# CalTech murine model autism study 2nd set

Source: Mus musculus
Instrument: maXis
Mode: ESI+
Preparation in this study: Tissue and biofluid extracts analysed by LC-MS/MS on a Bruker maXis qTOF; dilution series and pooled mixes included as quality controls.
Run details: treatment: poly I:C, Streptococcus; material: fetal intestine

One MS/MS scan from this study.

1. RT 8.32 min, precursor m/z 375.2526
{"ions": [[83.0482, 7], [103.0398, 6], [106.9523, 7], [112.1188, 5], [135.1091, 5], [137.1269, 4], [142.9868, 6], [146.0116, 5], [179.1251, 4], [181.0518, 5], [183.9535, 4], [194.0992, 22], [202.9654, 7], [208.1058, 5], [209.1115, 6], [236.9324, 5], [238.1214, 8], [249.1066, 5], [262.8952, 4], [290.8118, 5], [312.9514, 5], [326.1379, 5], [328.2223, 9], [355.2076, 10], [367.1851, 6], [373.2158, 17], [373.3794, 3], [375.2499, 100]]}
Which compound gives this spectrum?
Tentative composition C21H36NaO4+. Another ion of the same compound would help confirm this.
